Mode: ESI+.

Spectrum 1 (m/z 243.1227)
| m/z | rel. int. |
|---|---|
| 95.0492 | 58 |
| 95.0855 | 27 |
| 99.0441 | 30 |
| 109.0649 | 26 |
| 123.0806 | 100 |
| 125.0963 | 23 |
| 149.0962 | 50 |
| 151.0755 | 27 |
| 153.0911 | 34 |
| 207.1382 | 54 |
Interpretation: C12H19O5+; most likely C12H18O5 as [M+H]+. No structure assigned. Estimated probability 0.87. Retention time: 2.4 min.
Peak formulas, by exact mass: 95.0492 = C6H7O+ | 95.0855 = C7H11+ | 99.0441 = C5H7O2+ | 109.0649 = C7H9O+ | 123.0806 = C8H11O+ | 125.0963 = C8H13O+ | 149.0962 = C10H13O+ (loss of C2H6O4) | 151.0755 = C9H11O2+ (loss of C3H8O3) | 153.0911 = C9H13O2+ (loss of C3H6O3)

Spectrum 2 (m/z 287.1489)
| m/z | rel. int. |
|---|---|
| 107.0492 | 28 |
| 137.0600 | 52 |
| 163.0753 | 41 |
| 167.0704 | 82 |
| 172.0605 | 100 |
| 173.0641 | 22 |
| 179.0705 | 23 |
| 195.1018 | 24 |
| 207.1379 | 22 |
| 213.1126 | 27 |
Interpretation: C14H23O6+; most likely C14H22O6 as [M+H]+. No structure assigned. Estimated probability 0.79. Retention time: 2.4 min.
Peak formulas, by exact mass: 107.0492 = C7H7O+ | 137.0600 = C8H9O2+ | 167.0704 = C9H11O3+ | 195.1018 = C11H15O3+ (loss of C3H8O3) | 207.1379 = C13H19O2+ (loss of CH4O4) | 213.1126 = C11H17O4+ (loss of C3H6O2)
Candidates for C14H22O6 [M+H]+, with the chance of each: COc1cc(CCCO)cc(OC)c1OC(CO)CO 29% | not listed 71%

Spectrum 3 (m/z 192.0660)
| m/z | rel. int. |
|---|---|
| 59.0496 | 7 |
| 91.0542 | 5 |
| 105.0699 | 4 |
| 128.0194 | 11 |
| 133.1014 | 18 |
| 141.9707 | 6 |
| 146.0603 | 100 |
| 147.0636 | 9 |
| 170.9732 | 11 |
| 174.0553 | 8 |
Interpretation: [M+H]+ of C10H9NO3; best candidate, uncertain: 5-hydroxyindole-3-acetic acid, O=C(O)Cc1c[nH]c2ccc(O)cc12. Class: Indoles and derivatives. Estimated probability 0.53. Retention time: 2.5 min.
Peak formulas, by exact mass: 91.0542 = C7H7+ | 105.0699 = C8H9+ (loss of C2HNO3) | 146.0603 = C9H8NO+ (loss of CH2O2) | 174.0553 = C10H8NO2+ (loss of H2O)
Candidates for C10H9NO3 [M+H]+, with the chance of each: 5-hydroxyindole-3-acetic acid, O=C(O)Cc1c[nH]c2ccc(O)cc12 53% | (2-oxo-2,3-dihydro-1H-indol-3-yl)acetic acid, O=C(O)CC1C(O)=Nc2ccccc21 7% | not listed 40%

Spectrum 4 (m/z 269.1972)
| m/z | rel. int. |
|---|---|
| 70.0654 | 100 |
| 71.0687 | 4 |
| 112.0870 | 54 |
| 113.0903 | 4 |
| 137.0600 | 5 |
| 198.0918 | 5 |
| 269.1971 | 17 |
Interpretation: Best ion formula, uncertain: C13H25N4O2+. Estimated probability 0.71. Retention time: 2.5 min.
Peak formulas, by exact mass: 70.0654 = C4H8N+ | 112.0870 = C5H10N3+ | 137.0600 = C8H9O2+ | 269.1971 = C13H25N4O2+ precursor

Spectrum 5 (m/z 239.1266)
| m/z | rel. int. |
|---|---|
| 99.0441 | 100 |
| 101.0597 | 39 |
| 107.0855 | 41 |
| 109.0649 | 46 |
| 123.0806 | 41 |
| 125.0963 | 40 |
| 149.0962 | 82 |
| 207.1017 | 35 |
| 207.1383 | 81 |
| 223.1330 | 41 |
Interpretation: Best ion formula, uncertain: C13H19O4+. Estimated probability 0.58. Retention time: 2.5 min.
Peak formulas, by exact mass: 99.0441 = C5H7O2+ | 101.0597 = C5H9O2+ | 107.0855 = C8H11+ | 109.0649 = C7H9O+ | 123.0806 = C8H11O+ | 125.0963 = C8H13O+ | 149.0962 = C10H13O+ (loss of C3H6O3) | 207.1017 = C12H15O3+ (loss of CH4O)

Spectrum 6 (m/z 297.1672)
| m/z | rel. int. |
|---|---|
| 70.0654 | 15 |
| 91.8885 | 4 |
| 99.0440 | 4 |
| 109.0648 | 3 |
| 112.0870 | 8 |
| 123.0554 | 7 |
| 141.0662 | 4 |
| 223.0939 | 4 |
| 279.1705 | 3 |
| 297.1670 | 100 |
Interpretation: Small ions: 123.0554 C6H7N2O+, 112.0870 C5H10N3+, 99.0440 C5H7O2+, 70.0654 C4H8N+. Often a marker: 70.0654 (proline immonium); isomers are possible. Tentative formulas, best first: C12H21N6O3+ (score 0.14, explains 78%). Retention time: 2.5 min.

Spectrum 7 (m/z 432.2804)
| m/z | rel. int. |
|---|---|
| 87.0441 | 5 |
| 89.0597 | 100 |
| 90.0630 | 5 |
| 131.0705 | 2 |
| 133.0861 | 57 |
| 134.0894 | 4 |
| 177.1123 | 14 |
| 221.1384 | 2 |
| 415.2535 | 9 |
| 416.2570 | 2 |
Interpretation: [M+NH4]+ of C18H38O10, probably Nonaethylene glycol, OCCOCCOCCOCCOCCOCCOCCOCCOCCO. Class: Organooxygen compounds. Estimated probability 0.88. Retention time: 2.5 min.
Peak formulas, by exact mass: 87.0441 = C4H7O2+ | 89.0597 = C4H9O2+ (piece *CCOCCO) | 133.0861 = C6H13O3+ (piece *CCOCCOCCO) | 177.1123 = C8H17O4+ (piece *CCOCCOCCOCCO) | 415.2535 = C18H39O10+ (loss of NH3)
Candidates for C18H38O10 [M+NH4]+, with the chance of each: Nonaethylene glycol, OCCOCCOCCOCCOCCOCCOCCOCCOCCO 88% | not listed 12%

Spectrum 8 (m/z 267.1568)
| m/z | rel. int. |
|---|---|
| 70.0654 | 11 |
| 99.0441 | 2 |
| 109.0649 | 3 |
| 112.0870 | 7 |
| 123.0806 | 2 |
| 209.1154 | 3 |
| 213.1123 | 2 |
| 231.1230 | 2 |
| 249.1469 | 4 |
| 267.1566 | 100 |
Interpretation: Mass differences fit H2O to 249.1469. Tentative formulas, best first: C11H19N6O2+ (score 0.83, explains 75%). The first would be C11H18N6O2 as [M+H]+. Assuming C11H19N6O2+: assigned ions: 249.1469 C11H17N6O+, 209.1154 C8H13N6O+, 112.0870 C5H10N3+, 109.0649 C7H9O+, 99.0441 C5H7O2+, 70.0654 C4H8N+. Retention time: 2.5 min.

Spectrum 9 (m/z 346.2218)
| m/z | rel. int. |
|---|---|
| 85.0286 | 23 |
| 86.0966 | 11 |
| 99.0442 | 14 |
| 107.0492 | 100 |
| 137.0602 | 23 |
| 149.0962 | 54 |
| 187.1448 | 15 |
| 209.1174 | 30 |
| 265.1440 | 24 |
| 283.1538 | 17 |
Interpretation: Best ion formula, uncertain: C17H32NO6+. A better scan would help confirm this. Estimated probability 0.72. Retention time: 2.5 min.
Peak formulas, by exact mass: 85.0286 = C4H5O2+ | 86.0966 = C5H12N+ | 99.0442 = C5H7O2+ | 107.0492 = C7H7O+ | 137.0602 = C8H9O2+ | 149.0962 = C10H13O+ | 265.1440 = C15H21O4+ (loss of C2H11NO2) | 283.1538 = C15H23O5+ (loss of C2H9NO)

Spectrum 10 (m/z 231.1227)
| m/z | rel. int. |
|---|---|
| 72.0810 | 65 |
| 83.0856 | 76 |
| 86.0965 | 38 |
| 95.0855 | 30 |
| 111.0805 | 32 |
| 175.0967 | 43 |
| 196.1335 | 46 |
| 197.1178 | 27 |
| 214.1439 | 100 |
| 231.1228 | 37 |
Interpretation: Small ions: 111.0805 C7H11O+, 95.0855 C7H11+, 86.0965 C5H12N+, 83.0856 C6H11+, 72.0810 C4H10N+. Often a marker: 86.0965 (leucine or isoleucine immonium); isomers are possible. Retention time: 2.5 min.

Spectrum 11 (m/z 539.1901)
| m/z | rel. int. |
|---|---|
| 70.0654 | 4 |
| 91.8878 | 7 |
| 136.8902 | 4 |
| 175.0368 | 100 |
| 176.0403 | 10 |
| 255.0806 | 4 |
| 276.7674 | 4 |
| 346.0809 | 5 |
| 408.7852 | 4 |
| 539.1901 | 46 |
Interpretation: Best ion formula, uncertain: C27H32NaO10+. This ion alone may not settle the call. Estimated probability 0.78. Retention time: 2.6 min.
Peak formulas, by exact mass: 175.0368 = C8H8NaO3+ | 255.0806 = C19H11O+ | 539.1901 = C27H32NaO10+ precursor

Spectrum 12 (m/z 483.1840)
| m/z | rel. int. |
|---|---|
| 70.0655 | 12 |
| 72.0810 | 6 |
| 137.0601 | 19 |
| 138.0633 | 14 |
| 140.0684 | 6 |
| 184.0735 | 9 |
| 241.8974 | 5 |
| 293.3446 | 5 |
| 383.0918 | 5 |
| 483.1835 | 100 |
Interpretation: Small ions: 137.0601 C8H9O2+, 72.0810 C4H10N+, 70.0655 C4H8N+. Often a marker: 70.0655 (proline immonium); isomers are possible. Retention time: 2.6 min.

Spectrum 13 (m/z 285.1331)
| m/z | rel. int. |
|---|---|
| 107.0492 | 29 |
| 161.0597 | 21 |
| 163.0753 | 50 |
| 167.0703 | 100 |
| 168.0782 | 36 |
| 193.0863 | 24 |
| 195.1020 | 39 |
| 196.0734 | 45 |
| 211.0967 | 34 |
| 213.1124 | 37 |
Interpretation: C14H21O6+; most likely C14H20O6 as [M+H]+. No structure assigned. Estimated probability 0.84. Retention time: 2.6 min.
Peak formulas, by exact mass: 107.0492 = C7H7O+ | 163.0753 = C10H11O2+ | 167.0703 = C9H11O3+ | 168.0782 = C9H12O3+• | 193.0863 = C11H13O3+ (loss of C3H8O3) | 195.1020 = C11H15O3+ (loss of C3H6O3) | 196.0734 = C10H12O4+• | 211.0967 = C11H15O4+ (loss of C3H6O2) | 213.1124 = C11H17O4+ (loss of C3H4O2)

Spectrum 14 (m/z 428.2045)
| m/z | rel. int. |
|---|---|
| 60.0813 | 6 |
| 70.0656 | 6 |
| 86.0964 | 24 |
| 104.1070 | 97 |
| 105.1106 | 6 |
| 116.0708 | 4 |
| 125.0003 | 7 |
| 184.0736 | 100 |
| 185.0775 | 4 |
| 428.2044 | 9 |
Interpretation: Probably LPC 9:1;O2, C17H34NO9P, as [M+H]+. Estimated probability 0.77. Retention time: 2.6 min.
Peak formulas, by exact mass: 60.0813 = C3H10N+ | 70.0656 = C4H8N+ | 86.0964 = C5H12N+ | 104.1070 = C5H14NO+ | 116.0708 = C5H10NO2+ | 125.0003 = C2H6O4P+ | 184.0736 = C5H15NO4P+ | 428.2044 = C17H35NO9P+ precursor

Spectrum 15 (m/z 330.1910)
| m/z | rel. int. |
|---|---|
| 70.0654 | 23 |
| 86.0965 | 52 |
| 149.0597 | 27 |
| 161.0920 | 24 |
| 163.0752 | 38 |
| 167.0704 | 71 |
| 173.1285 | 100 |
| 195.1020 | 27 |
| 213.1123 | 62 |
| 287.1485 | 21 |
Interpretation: Best ion formula, uncertain: C16H28NO6+. Estimated probability 0.69. Retention time: 2.6 min.
Peak formulas, by exact mass: 70.0654 = C4H8N+ | 86.0965 = C5H12N+ | 149.0597 = C9H9O2+ | 163.0752 = C10H11O2+ | 167.0704 = C9H11O3+ | 195.1020 = C11H15O3+ | 213.1123 = C11H17O4+ | 287.1485 = C14H23O6+ (loss of C2H5N)

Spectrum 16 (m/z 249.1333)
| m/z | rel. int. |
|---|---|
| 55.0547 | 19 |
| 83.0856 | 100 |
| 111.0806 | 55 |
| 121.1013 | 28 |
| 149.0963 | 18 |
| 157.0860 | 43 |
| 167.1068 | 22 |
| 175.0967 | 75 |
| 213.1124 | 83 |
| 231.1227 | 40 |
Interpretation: A weak lead: MG 8:1;O2, C11H20O6, [M+H]+. Estimated probability 0.56. Retention time: 2.6 min.
Peak formulas, by exact mass: 55.0547 = C4H7+ | 83.0856 = C6H11+ | 111.0806 = C7H11O+ | 121.1013 = C9H13+ | 149.0963 = C10H13O+ | 157.0860 = C8H13O3+ (loss of C3H8O3) | 167.1068 = C10H15O2+ (loss of CH6O4) | 175.0967 = C8H15O4+ (loss of C3H6O2) | 213.1124 = C11H17O4+ (loss of 2 H2O) | 231.1227 = C11H19O5+ (loss of H2O)

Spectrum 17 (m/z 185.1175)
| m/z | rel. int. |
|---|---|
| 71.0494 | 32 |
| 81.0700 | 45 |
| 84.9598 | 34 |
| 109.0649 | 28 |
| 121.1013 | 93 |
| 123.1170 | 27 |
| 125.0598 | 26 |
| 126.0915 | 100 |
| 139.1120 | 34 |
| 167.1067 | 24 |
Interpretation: C10H17O3+; most likely C10H16O3 as [M+H]+. No structure assigned. Estimated probability 0.84. Retention time: 2.6 min.
Peak formulas, by exact mass: 71.0494 = C4H7O+ | 81.0700 = C6H9+ | 109.0649 = C7H9O+ (loss of C3H8O2) | 121.1013 = C9H13+ (loss of CH2O2 + H2O) | 123.1170 = C9H15+ (loss of CH2O3) | 125.0598 = C7H9O2+ (loss of C3H8O) | 139.1120 = C9H15O+ (loss of CH2O2) | 167.1067 = C10H15O2+ (loss of H2O)

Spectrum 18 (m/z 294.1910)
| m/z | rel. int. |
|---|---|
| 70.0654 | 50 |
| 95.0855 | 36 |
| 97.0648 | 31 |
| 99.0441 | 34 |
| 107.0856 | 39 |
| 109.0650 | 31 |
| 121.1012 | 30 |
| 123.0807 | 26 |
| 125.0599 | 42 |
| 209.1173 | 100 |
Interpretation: Best ion formula, uncertain: C13H28NO6+. A better scan would help confirm this. Estimated probability 0.80. Retention time: 2.6 min.
Peak formulas, by exact mass: 95.0855 = C7H11+ | 97.0648 = C6H9O+ | 99.0441 = C5H7O2+ | 107.0856 = C8H11+ | 109.0650 = C7H9O+ | 121.1012 = C9H13+ | 123.0807 = C8H11O+ | 125.0599 = C7H9O2+ | 209.1173 = C12H17O3+ (loss of CH11NO3)

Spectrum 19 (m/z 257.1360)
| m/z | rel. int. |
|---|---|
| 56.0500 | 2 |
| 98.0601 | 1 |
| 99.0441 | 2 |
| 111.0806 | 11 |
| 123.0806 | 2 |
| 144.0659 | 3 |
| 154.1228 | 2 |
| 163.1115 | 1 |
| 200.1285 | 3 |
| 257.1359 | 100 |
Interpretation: Best ion formula, uncertain: C11H22NaO5+. This ion alone may not settle the call. Estimated probability 0.86. Retention time: 2.6 min.
Peak formulas, by exact mass: 99.0441 = C5H7O2+ | 111.0806 = C7H11O+ | 123.0806 = C8H11O+ | 163.1115 = C11H15O+ (loss of H7NaO4) | 257.1359 = C11H22NaO5+ precursor

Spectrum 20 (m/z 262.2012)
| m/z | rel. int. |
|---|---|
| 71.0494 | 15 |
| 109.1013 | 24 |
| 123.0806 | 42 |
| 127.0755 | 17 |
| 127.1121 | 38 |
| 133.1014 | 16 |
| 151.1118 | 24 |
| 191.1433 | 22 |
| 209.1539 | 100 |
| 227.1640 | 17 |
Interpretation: C13H28NO4+; most likely C13H24O4 as [M+NH4]+. No structure assigned. Estimated probability 0.90. Retention time: 2.6 min.
Peak formulas, by exact mass: 71.0494 = C4H7O+ | 109.1013 = C8H13+ | 123.0806 = C8H11O+ | 127.0755 = C7H11O2+ | 127.1121 = C8H15O+ | 133.1014 = C10H13+ | 151.1118 = C10H15O+ | 191.1433 = C13H19O+ (loss of H9NO3) | 209.1539 = C13H21O2+ (loss of 2 H2O + NH3) | 227.1640 = C13H23O3+ (loss of H2O + NH3)

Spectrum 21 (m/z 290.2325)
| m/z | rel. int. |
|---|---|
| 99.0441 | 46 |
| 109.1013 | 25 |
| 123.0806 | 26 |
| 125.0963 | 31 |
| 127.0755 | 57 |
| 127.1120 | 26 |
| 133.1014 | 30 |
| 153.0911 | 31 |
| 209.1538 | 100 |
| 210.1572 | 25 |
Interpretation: Best ion formula, uncertain: C15H32NO4+. Estimated probability 0.74. Retention time: 2.6 min.
Peak formulas, by exact mass: 99.0441 = C5H7O2+ | 109.1013 = C8H13+ | 123.0806 = C8H11O+ | 125.0963 = C8H13O+ | 127.0755 = C7H11O2+ | 127.1120 = C8H15O+ | 133.1014 = C10H13+ | 153.0911 = C9H13O2+ | 209.1538 = C13H21O2+ (loss of C2H11NO2)

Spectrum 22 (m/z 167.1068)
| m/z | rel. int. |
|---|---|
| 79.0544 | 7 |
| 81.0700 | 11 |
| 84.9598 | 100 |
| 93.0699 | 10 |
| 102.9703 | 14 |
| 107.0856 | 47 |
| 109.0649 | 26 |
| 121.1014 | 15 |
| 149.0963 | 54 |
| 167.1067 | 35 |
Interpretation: Ion formula C10H15O2+; adduct and structure open. Estimated probability 1.00. Retention time: 2.6 min.
Peak formulas, by exact mass: 79.0544 = C6H7+ (loss of C4H8O2) | 81.0700 = C6H9+ (loss of C4H6O2) | 93.0699 = C7H9+ (loss of C3H6O2) | 107.0856 = C8H11+ (loss of C2H4O2) | 109.0649 = C7H9O+ (loss of C3H6O) | 121.1014 = C9H13+ (loss of CH2O2) | 149.0963 = C10H13O+ (loss of H2O) | 167.1067 = C10H15O2+ precursor

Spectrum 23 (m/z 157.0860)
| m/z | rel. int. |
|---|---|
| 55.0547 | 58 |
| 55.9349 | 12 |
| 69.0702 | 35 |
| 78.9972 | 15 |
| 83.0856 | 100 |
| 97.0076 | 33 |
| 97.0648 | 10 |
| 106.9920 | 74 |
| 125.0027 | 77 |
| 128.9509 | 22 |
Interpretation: C8H13O3+; most likely C8H12O3 as [M+H]+. No structure assigned. Some main peaks are unassigned, so the spectrum may be mixed. Retention time: 2.7 min.

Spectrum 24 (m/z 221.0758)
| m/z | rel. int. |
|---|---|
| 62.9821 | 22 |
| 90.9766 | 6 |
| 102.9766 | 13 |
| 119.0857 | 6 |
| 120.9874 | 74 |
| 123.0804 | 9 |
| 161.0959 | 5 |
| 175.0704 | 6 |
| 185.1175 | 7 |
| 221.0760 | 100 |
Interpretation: Small ions: 119.0857 C9H11+. Retention time: 2.7 min.

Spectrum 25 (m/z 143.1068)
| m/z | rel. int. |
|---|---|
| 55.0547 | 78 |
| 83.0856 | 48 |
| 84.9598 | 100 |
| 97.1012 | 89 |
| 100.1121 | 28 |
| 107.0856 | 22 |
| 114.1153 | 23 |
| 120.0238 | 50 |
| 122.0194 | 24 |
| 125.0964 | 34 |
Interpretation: Ion formula C8H15O2+; adduct and structure open. May be an in-source fragment. Estimated probability 1.00. Retention time: 2.7 min.
Peak formulas, by exact mass: 55.0547 = C4H7+ (loss of C4H8O2) | 83.0856 = C6H11+ (loss of C2H4O2) | 97.1012 = C7H13+ (loss of CH2O2) | 107.0856 = C8H11+ (loss of 2 H2O) | 125.0964 = C8H13O+ (loss of H2O)

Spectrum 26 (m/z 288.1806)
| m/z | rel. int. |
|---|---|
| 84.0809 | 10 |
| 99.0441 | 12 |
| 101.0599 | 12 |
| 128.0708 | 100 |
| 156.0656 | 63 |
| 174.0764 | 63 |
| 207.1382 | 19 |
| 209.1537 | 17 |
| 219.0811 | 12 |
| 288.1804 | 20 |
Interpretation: C14H26NO5+; most likely C14H25NO5 as [M+H]+. No structure assigned. Class: Carboxylic acids and derivatives. Estimated probability 0.83. Retention time: 2.7 min.
Peak formulas, by exact mass: 84.0809 = C5H10N+ | 99.0441 = C5H7O2+ | 101.0599 = C5H9O2+ | 128.0708 = C6H10NO2+ | 156.0656 = C7H10NO3+ | 174.0764 = C7H12NO4+ | 207.1382 = C13H19O2+ (loss of CH7NO3) | 209.1537 = C13H21O2+ (loss of CH5NO3) | 288.1804 = C14H26NO5+ precursor

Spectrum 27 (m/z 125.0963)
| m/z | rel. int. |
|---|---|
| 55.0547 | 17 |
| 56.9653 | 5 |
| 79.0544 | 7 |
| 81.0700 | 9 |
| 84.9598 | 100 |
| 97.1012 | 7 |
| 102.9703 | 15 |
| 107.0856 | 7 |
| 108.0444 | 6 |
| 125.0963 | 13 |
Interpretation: Best ion formula, uncertain: C8H13O+. May be an in-source fragment. Some main peaks are unassigned, so the spectrum may be mixed. Retention time: 2.7 min.

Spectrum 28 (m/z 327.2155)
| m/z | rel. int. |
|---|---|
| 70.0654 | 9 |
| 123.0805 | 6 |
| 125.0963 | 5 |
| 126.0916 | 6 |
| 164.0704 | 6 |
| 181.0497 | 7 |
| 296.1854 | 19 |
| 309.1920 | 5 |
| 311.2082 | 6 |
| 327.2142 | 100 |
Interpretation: Small ions: 126.0916 C7H12NO+, 125.0963 C8H13O+, 123.0805 C8H11O+, 70.0654 C4H8N+. Often a marker: 70.0654 (proline immonium); isomers are possible. Retention time: 2.7 min.

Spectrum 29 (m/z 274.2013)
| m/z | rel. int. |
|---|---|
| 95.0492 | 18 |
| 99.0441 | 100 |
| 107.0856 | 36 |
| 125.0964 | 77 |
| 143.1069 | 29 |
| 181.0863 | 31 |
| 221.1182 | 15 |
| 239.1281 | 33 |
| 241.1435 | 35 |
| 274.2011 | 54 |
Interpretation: C14H28NO4+; most likely C14H24O4 as [M+NH4]+. No structure assigned. Estimated probability 0.80. Retention time: 2.7 min.
Peak formulas, by exact mass: 95.0492 = C6H7O+ | 99.0441 = C5H7O2+ | 107.0856 = C8H11+ | 125.0964 = C8H13O+ | 143.1069 = C8H15O2+ | 274.2011 = C14H28NO4+ precursor

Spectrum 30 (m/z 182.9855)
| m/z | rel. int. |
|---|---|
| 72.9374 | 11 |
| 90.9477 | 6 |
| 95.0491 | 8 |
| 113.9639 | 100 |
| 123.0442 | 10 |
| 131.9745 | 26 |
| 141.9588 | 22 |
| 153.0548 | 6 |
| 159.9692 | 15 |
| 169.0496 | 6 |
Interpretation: Likely inorganic or metal-containing ion. Estimated probability 0.80. Retention time: 2.7 min.

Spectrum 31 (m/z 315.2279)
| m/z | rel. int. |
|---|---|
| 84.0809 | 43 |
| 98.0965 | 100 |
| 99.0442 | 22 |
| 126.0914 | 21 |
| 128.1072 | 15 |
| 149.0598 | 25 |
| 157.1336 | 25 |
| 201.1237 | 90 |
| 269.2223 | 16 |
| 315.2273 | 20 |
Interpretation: Best ion formula, uncertain: C16H31N2O4+. Estimated probability 0.81. Retention time: 2.7 min.
Peak formulas, by exact mass: 84.0809 = C5H10N+ | 98.0965 = C6H12N+ | 99.0442 = C5H7O2+ | 126.0914 = C7H12NO+ | 128.1072 = C7H14NO+ | 149.0598 = C9H9O2+ | 157.1336 = C8H17N2O+ | 201.1237 = C9H17N2O3+ | 269.2223 = C15H29N2O2+ (loss of CH2O2) | 315.2273 = C16H31N2O4+ precursor

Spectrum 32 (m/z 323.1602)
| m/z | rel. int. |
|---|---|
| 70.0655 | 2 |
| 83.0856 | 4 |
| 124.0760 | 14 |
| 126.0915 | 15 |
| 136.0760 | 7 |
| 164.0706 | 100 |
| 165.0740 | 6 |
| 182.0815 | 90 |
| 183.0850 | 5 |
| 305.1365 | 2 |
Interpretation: Best ion formula, uncertain: C16H23N2O5+. Estimated probability 0.51. Retention time: 2.7 min.
Peak formulas, by exact mass: 83.0856 = C6H11+ | 124.0760 = C7H10NO+ | 126.0915 = C7H12NO+ | 136.0760 = C8H10NO+ | 164.0706 = C9H10NO2+ | 182.0815 = C9H12NO3+

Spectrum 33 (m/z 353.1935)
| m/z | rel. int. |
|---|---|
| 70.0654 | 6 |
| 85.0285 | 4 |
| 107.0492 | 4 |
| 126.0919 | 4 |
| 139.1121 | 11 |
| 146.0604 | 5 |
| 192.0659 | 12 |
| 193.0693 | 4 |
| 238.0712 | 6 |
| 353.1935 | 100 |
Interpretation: Best ion formula, uncertain: C22H26NO3+. The selected precursor is its M+1 isotope peak. Estimated probability 0.63. Retention time: 2.7 min.

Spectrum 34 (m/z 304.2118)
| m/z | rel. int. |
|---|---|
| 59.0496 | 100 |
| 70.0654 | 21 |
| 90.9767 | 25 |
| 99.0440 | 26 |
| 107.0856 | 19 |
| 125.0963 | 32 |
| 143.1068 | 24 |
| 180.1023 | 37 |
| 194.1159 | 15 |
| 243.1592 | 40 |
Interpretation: Best ion formula, uncertain: C15H30NO5+. A better scan would help confirm this. Estimated probability 0.77. Retention time: 2.7 min.
Peak formulas, by exact mass: 59.0496 = C3H7O+ | 99.0440 = C5H7O2+ | 107.0856 = C8H11+ | 125.0963 = C8H13O+ | 143.1068 = C8H15O2+ | 243.1592 = C13H23O4+ (loss of C2H7NO)

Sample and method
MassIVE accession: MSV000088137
